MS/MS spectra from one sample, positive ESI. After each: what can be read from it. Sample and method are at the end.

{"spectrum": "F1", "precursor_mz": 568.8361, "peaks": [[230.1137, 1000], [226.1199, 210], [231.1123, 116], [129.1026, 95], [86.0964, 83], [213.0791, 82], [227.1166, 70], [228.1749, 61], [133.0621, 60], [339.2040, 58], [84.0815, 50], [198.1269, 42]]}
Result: By mass alone: 129.1026 C6H13N2O+, 86.0964 C5H12N+. No formula scored well. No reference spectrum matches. Eluted at 155 s.

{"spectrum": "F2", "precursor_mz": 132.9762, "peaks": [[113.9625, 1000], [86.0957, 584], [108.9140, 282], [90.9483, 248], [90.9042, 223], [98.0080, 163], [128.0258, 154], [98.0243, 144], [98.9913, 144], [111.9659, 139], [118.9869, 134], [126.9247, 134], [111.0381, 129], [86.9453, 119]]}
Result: No formula scored well. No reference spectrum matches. Eluted at 768 s.

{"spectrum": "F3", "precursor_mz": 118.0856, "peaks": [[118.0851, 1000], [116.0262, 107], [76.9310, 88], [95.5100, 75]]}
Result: Tentative composition C5H12NO2+. Eluted at 351 s.

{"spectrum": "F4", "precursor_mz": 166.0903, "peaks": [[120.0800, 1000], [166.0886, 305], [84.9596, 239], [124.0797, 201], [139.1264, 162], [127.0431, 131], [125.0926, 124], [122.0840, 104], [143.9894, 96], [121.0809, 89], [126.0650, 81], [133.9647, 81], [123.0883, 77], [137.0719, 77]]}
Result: Losses from the precursor: C2H2O to 124.0797. No formula scored well. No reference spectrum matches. Eluted at 142 s.

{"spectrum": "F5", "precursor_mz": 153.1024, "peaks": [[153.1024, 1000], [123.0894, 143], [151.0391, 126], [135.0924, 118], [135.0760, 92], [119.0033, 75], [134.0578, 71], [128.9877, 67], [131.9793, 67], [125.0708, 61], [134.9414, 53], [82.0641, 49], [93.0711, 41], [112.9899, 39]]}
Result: Tentative composition C8H13N2O+. This spectrum alone may not be enough to confirm it. Eluted at 107 s.

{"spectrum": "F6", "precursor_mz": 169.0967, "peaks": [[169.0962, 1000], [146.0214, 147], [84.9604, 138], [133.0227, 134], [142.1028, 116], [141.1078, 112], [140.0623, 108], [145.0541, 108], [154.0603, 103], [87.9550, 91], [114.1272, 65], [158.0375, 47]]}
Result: Tentative composition C8H13N2O2+. A better scan would help confirm this. Eluted at 232 s.

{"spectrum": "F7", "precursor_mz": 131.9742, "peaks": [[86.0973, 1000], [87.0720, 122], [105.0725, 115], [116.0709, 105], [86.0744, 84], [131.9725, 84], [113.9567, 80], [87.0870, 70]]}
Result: No formula scored well. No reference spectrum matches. Eluted at 242 s.

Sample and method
Instrument: maXis 4G
Sample metadata: run type: blank; method: direct injection, maXis 4G
Study: AMG Bloom Attack untreated supernatant
